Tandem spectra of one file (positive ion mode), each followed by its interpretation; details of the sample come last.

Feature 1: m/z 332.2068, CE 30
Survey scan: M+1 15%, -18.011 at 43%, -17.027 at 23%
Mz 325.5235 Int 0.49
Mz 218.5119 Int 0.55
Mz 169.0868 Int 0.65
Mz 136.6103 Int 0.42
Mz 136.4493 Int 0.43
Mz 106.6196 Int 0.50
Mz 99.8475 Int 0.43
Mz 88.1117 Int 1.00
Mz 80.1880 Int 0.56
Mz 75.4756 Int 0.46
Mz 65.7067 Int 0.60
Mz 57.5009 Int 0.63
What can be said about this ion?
Tentative composition C16H30NO6+. This ion alone may not settle the call. Much of the strong signal is not assigned to this ion. Retention 1103 s.

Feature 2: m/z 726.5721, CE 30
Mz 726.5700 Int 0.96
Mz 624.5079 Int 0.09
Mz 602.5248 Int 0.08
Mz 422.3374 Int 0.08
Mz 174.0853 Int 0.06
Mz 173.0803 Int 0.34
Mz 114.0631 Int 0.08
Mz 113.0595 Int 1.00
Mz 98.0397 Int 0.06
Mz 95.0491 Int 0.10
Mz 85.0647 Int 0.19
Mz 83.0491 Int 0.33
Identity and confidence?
Low-mass fragments fit 173.0803 C8H13O4+, 113.0595 C6H9O2+, 95.0491 C6H7O+, 85.0647 C5H9O+, 83.0491 C5H7O+. Formula: undetermined. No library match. The spectrum may be mixed. Retention 1104 s.

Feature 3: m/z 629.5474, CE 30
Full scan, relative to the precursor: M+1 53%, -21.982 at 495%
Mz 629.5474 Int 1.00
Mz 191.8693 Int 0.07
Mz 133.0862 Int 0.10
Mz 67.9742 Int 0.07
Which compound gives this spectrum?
Ion formula C39H74NaO4+; adduct and structure open. This ion alone may not settle the call. Retention 1104 s.

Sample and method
Species: Caenorhabditis elegans
Acquired on: Thermo Orbitrap ID-X Tribrid
Study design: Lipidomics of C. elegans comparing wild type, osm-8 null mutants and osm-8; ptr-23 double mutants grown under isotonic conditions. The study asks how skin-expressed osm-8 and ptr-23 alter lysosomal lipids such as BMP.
Sample metadata: genotype: wild type; time: day 1 adult; medium: NGM plates with OP50, 51 mM NaCl; material: whole worms (day 1 adults); method: positive mode lipidomics, C18
Study: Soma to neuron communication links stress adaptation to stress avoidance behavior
